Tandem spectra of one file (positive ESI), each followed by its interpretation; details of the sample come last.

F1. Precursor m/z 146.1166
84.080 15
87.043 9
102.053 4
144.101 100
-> The ion is C7H16NO2+. Retention 0.3 min.

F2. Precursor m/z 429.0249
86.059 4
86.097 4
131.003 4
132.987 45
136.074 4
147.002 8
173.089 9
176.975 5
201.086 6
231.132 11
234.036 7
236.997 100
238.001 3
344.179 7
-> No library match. Ranked ion formulas (unconfirmed): C10H18N2NaO11S2+, score 0.11. Retention 0.4 min.

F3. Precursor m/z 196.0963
80.051 7
105.068 14
107.048 9 C7H7O+ (C3H7NO2 lost)
108.045 32
109.049 9
117.057 37 C8H7N+•
130.063 11
135.042 13
138.066 25 C8H10O2+•
150.092 16
152.083 8
168.101 100 C9H14NO2+ (CO lost)
169.105 11
196.100 7
-> Ion C10H14NO3+, likely [M+H]+ of C10H13NO3; structure open. Likely class: Carboxylic acids and derivatives. A better scan would help confirm this. Retention 0.5 min.
Structure candidates for C10H13NO3 [M+H]+, most likely first: 2-amino-3-[3-(hydroxymethyl)phenyl]propanoic acid, NC(Cc1cccc(CO)c1)C(=O)O, p=0.31 | something else, p=0.69

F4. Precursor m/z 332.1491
105.032 21 C7H5O+
149.059 100 C9H9O2+ (C9H13NO3 lost)
150.063 11
187.140 4
188.068 4
-> [M+NH4]+ of C18H18O5; probably Diethylene glycol dibenzoate, O=C(OCCOCCOC(=O)c1ccccc1)c1ccccc1 or a near isomer. Likely class: Benzene and substituted derivatives. Retention 1.8 min.
Structure candidates for C18H18O5 [M+NH4]+, most likely first: Diethylene glycol dibenzoate, O=C(OCCOCCOC(=O)c1ccccc1)c1ccccc1, p=0.49 | something else, p=0.51

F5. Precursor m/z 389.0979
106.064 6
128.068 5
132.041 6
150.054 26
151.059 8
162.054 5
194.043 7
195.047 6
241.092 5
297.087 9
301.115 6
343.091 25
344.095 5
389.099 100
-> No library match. No formula scored well. Precursor loses CH2O2 to 343.091. Low-mass fragments fit 106.064 C7H8N+. Retention 2.3 min.

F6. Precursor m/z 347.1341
86.096 7 C5H12N+
95.060 27 C5H7N2+
96.068 12
110.070 8 C5H8N3+
112.084 9
128.083 32
137.022 74 C7H5O3+
138.068 12
187.110 9
201.122 11
203.119 9
211.118 100 C9H15N4O2+ (C7H4O3 lost)
220.058 21 C9H8N4O3+•
347.136 15 precursor
-> Ion C16H19N4O5+, likely [M+H]+ of C16H18N4O5; structure open. Likely class: Carboxylic acids and derivatives. Retention 3.1 min.
Structure candidates for C16H18N4O5 [M+H]+, most likely first: CC1OC(c2cccc(O)c2O)=NC1C(=O)N(O)CCc1c[nH]cn1, p=0.30 | OPV, CC1ON(CCc2cnc[nH]2)C(=O)C1NC(=O)c1cccc(O)c1O, p=0.23 | something else, p=0.47

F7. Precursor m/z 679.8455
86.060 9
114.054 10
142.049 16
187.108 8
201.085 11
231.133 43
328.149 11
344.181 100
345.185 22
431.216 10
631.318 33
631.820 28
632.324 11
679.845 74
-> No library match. No formula scored well. Low-mass fragments fit 142.049 C6H8NO3+, 114.054 C5H8NO2+, 86.060 C4H8NO+. Retention 3.1 min.

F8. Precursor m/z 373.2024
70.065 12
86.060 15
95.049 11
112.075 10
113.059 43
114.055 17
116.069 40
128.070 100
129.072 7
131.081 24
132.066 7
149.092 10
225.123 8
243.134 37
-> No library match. No formula scored well. Low-mass fragments fit 132.066 C5H10NO3+, 131.081 C5H11N2O2+, 116.069 C5H10NO2+, 114.055 C5H8NO2+, 112.075 C6H10NO+, 86.060 C4H8NO+, 70.065 C4H8N+. Retention 3.2 min.

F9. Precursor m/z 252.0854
103.053 5 C8H7+ (C4H7NO5 lost)
118.064 6 C8H8N+ (C4H6O5 lost)
120.080 100 C8H10N+ (C4H4O5 lost)
121.083 13
128.046 10
146.060 32 C9H8NO+ (C3H6O4 lost)
147.064 4
206.079 10 C11H12NO3+ (CH2O2 lost)
243.085 5
-> [M+H]+ of C12H13NO5; best candidate, uncertain: n-carboxyacetyl-d-phenylalanine, O=C(O)CC(=O)NC(Cc1ccccc1)C(=O)O. Retention 3.3 min.
Structure candidates for C12H13NO5 [M+H]+, most likely first: n-carboxyacetyl-d-phenylalanine, O=C(O)CC(=O)NC(Cc1ccccc1)C(=O)O, p=0.52 | something else, p=0.48

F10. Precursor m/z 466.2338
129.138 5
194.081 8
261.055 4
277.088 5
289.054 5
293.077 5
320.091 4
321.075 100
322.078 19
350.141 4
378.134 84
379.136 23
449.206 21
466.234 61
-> Ion C26H32N3O5+, likely [M+H]+ of C26H31N3O5; structure open. Retention 3.4 min.

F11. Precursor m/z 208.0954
95.083 5
103.053 23 C8H7+ (C3H7NO3 lost)
120.080 100 C8H10N+ phenylalanine immonium
121.085 10
-> Likely N-acetylphenylalanine, CC(=O)NC(Cc1ccccc1)C(=O)O (C11H13NO3, [M+H]+). Likely class: Carboxylic acids and derivatives. Retention 3.4 min.
Structure candidates for C11H13NO3 [M+H]+, most likely first: N-acetylphenylalanine, CC(=O)NC(Cc1ccccc1)C(=O)O, p=0.90 | something else, p=0.10

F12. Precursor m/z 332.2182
86.096 43 C5H12N+
105.034 26 C7H5O+
120.056 9
126.089 4
128.109 12
132.101 18 C6H14NO2+
149.059 100 C9H9O2+ (C6H21N3O3 lost)
150.062 12
173.128 94 C8H17N2O2+ (C7H13NO3 lost)
174.130 6
177.057 4
201.121 7 C9H17N2O3+ (C6H13NO2 lost)
211.117 6
219.132 14 C9H19N2O4+ (C6H11NO lost)
-> Best ion formula, uncertain: C15H30N3O5+. The call may need more than this one scan. Retention 3.6 min.
Structure candidates for C15H29N3O5 [M+H]+, most likely first: Ser-Leu-Leu, CC(C)CC(NC(=O)C(CC(C)C)NC(=O)C(N)CO)C(=O)O, p=0.11 | Ser-Ile-Leu, CCC(C)C(NC(=O)C(N)CO)C(=O)NC(CC(C)C)C(=O)O, p=0.03 | Ser-Leu-Ile, CCC(C)C(NC(=O)C(CC(C)C)NC(=O)C(N)CO)C(=O)O, p=0.03 | Ser-Ile-Ile, CCC(C)C(NC(=O)C(NC(=O)C(N)CO)C(C)CC)C(=O)O, p=0.03 | something else, p=0.80

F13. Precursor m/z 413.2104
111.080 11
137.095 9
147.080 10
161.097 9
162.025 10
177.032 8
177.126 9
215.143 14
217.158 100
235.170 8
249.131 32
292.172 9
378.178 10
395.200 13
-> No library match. No formula scored well. Low-mass fragments fit 111.080 C7H11O+. Retention 3.7 min.

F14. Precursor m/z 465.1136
86.097 4
127.036 6
135.116 5 C10H15+
137.022 26 C7H5O3+
138.027 4
150.054 11 C8H8NO2+
151.064 3
157.061 3
178.049 27 C9H8NO3+
196.056 8
224.054 100 C10H10NO5+
225.060 12
241.041 4
293.075 6 C13H13N2O6+ (C7H8O5 lost)
-> [M+H]+ of C20H20N2O11; best candidate, uncertain: 2,3-dihydroxy-N-benzoylserine dimer, O=C(NC(COC(=O)C(CO)NC(=O)c1cccc(O)c1O)C(=O)O)c1cccc(O)c1O. Retention 3.7 min.
Structure candidates for C20H20N2O11 [M+H]+, most likely first: 2,3-dihydroxy-N-benzoylserine dimer, O=C(NC(COC(=O)C(CO)NC(=O)c1cccc(O)c1O)C(=O)O)c1cccc(O)c1O, p=0.56 | something else, p=0.44

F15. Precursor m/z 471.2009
95.012 14 C5H3O2+
133.064 12 C9H9O+
161.059 100 C10H9O2+
162.063 10
175.074 9 C11H11O2+
187.075 10 C12H11O2+
205.049 13 C11H9O4+
213.091 16 C14H13O2+
339.196 9
367.189 14 C23H27O4+ (C3H4O4 lost)
425.196 89
426.199 29
427.207 9 C25H31O6+ (CO2 lost)
471.202 16 precursor
-> [M+H]+ of C26H30O8; best candidate, uncertain: Limonin, CC1(C)OC2CC(=O)OCC23C1CC(=O)C1(C)C3CCC2(C)C(c3ccoc3)OC(=O)C3OC321. Retention 3.7 min.
Structure candidates for C26H30O8 [M+H]+, most likely first: Limonin, CC1(C)OC2CC(=O)OCC23C1CC(=O)C1(C)C3CCC2(C)C(c3ccoc3)OC(=O)C3OC321, p=0.67 | something else, p=0.33

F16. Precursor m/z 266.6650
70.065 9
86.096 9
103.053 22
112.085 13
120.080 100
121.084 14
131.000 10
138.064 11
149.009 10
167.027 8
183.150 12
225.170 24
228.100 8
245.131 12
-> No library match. No formula scored well. Retention 3.8 min.

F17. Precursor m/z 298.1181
107.048 14 C7H7O+ (C9H9N3O2 lost)
136.038 23 C7H6NO2+ (C9H10N2O lost)
137.039 5
150.040 5
151.048 4
165.066 5
173.058 10 C11H9O2+ (C5H7N3O lost)
176.045 10 C8H6N3O2+ (C8H10O lost)
177.057 7 C13H7N+•
192.076 9 C9H10N3O2+ (C7H6O lost)
204.074 31
266.087 5
283.092 18 C15H13N3O3+•
298.118 100 precursor
-> Best ion formula, uncertain: C16H16N3O3+. Retention 3.9 min.

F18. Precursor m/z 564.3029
137.071 10
140.070 9 C7H10NO2+
177.054 16 C10H9O3+
185.092 21 C8H13N2O3+
207.076 33 C10H11N2O3+
225.085 13 C10H13N2O4+
243.168 33 C12H23N2O3+
294.145 20
322.140 51 C17H22O6+•
324.154 44 C15H22N3O5+
433.209 71 C26H29N2O4+ (CH13N3O4 lost)
434.210 22
467.251 10
564.301 100 precursor
-> Ion C27H42N5O8+, likely [M+H]+ of C27H41N5O8; structure open. Retention 4.0 min.
Structure candidates for C27H41N5O8 [M+H]+, most likely first: CCC(C)C1NC(=O)C2CCCCN2C(=O)C2CCCN2C(=O)CC(C(=O)O)NC(=O)C2CC(CCN2)OC1=O, p=0.47 | something else, p=0.53

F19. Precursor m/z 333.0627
105.032 20 C7H5O+
149.011 4
149.059 100 C9H9O2+ (C3H5N4NaO2S lost)
150.064 13
164.988 4
177.050 6
333.063 64 precursor
-> Likely Sulfadimethoxine, COc1cc(NS(=O)(=O)c2ccc(N)cc2)nc(OC)n1 (C12H14N4O4S, [M+Na]+). Likely class: Benzene and substituted derivatives. This ion alone may not settle the call. Retention 4.4 min.

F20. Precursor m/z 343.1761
146.022 4
147.052 4
173.071 5
186.065 3
207.062 3
213.101 4 C13H13N2O+ (C5H10N2O2 lost)
214.060 5 C11H8N3O2+ (C7H15NO lost)
215.117 24 C13H15N2O+ (C5H8N2O2 lost)
255.148 10 C16H19N2O+ (C2H4N2O2 lost)
270.086 8 C14H12N3O3+ (C4H11N lost)
284.139 5 C16H18N3O2+ (C2H5NO lost)
298.154 100 C17H20N3O2+ (CH3NO lost)
299.157 14
326.149 19 C18H20N3O3+ (NH3 lost)
-> Tentatively Polonimide C, CC(C)CC1NC(=O)C(CCC(N)=O)n2c1nc1ccccc1c2=O or a related isomer (C18H22N4O3, [M+H]+). Likely class: Diazanaphthalenes. Retention 4.4 min.
Structure candidates for C18H22N4O3 [M+H]+, most likely first: Polonimide C, CC(C)CC1NC(=O)C(CCC(N)=O)n2c1nc1ccccc1c2=O, p=0.41 | CCC(C)C1NC(=O)C(CCC(N)=O)n2c1nc1ccccc1c2=O, p=0.21 | something else, p=0.38

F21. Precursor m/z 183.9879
108.002 32 C6H4S+•
122.005 31 C6H4NS+ (CH2OS lost)
130.039 13
132.997 3
138.966 7
165.977 100 C7H4NS2+ (H2O lost)
166.981 12
167.973 7
183.987 4 precursor
-> [M+H]+ of C7H5NOS2; best candidate, uncertain: 2-hydroxysulfanyl-1,3-benzothiazole, OSc1nc2ccccc2s1. Retention 4.6 min.
Structure candidates for C7H5NOS2 [M+H]+, most likely first: 2-hydroxysulfanyl-1,3-benzothiazole, OSc1nc2ccccc2s1, p=0.60 | something else, p=0.40

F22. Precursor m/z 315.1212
105.032 26 C7H5O+ benzoyl
131.001 13
149.010 14
149.059 100 C9H9O2+ (*CCOC(=O)c1ccccc1)
150.061 7
153.018 10 C7H5O4+ (C11H14O lost)
217.052 4
229.049 11 C13H9O4+ (C5H10O lost)
246.049 5
257.049 6
273.039 7
274.047 16
285.039 10
302.043 45
-> Likely Diethylene glycol dibenzoate, O=C(OCCOCCOC(=O)c1ccccc1)c1ccccc1 (C18H18O5, [M+H]+). A better scan would help confirm this. Retention 5.1 min.
Structure candidates for C18H18O5 [M+H]+, most likely first: Diethylene glycol dibenzoate, O=C(OCCOCCOC(=O)c1ccccc1)c1ccccc1, p=0.77 | something else, p=0.23

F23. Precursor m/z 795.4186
141.018 32 C6H5O4+
159.028 32 C6H7O5+
177.037 11
191.178 70 C14H23+
192.183 10
203.179 51 C15H23+
205.195 19
245.028 11 C9H9O8+
247.171 11
249.183 33 C16H25O2+
263.037 23 C9H11O9+
393.351 10 C29H45+
439.358 100
440.360 30
-> Best ion formula, uncertain: C41H63O15+. Retention 5.5 min.

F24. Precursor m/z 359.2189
105.030 11 C5H6NaO+
149.016 5
162.124 7
163.074 9 C10H11O2+ (C10H21NaO2 lost)
359.218 100 precursor
-> Best ion formula, uncertain: C20H32NaO4+. Retention 5.7 min.

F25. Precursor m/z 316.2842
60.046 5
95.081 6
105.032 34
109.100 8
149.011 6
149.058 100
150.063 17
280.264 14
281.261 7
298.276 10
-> Best ion formula, uncertain: C18H38NO3+. Retention 6.3 min.

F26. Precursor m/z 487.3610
91.054 1 C7H7+
133.100 20 C10H13+
134.103 2
147.078 1
149.096 7
153.089 1
171.104 1
487.360 100 precursor
-> Ion C25H52NaO7+, likely [M+Na]+ of C25H52O7; structure open. This ion alone may not settle the call. Retention 8.2 min.

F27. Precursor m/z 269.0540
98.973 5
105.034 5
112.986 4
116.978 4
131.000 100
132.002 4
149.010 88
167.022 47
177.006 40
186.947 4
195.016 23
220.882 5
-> Likely metal adduct ion. Retention 13.4 min.

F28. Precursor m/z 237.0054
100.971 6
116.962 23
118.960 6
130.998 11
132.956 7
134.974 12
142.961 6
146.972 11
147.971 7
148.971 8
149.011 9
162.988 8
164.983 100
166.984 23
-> Likely inorganic or metal-containing ion. Retention 13.4 min.

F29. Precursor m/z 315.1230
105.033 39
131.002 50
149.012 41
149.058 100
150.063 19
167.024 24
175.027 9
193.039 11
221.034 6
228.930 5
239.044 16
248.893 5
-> [M+H]+ of C18H18O5: Diethylene glycol dibenzoate, O=C(OCCOCCOC(=O)c1ccccc1)c1ccccc1, or an isomer much like it. Some main peaks are unassigned, so the spectrum may be mixed. Retention 13.5 min.

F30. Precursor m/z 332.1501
105.033 22 C7H5O+
149.059 100 C9H9O2+ (C9H13NO3 lost)
150.062 10
-> [M+NH4]+ of C18H18O5; probably Diethylene glycol dibenzoate, O=C(OCCOCCOC(=O)c1ccccc1)c1ccccc1 or a near isomer. Retention 13.9 min.
Structure candidates for C18H18O5 [M+NH4]+, most likely first: Diethylene glycol dibenzoate, O=C(OCCOCCOC(=O)c1ccccc1)c1ccccc1, p=0.49 | something else, p=0.51

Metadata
Source given for the study: food metagenome
Mass spectrometer: maXis
Run details: setting: liquid; food category: beverage_nonalcoholic; method: C18 reverse phase UHPLC, ESI positive, Bruker maXis impact HD; extract: ethanol-water (9:1); material: beverage
Dataset: GFOP - Food - Beverage - Data set 1
Keywords: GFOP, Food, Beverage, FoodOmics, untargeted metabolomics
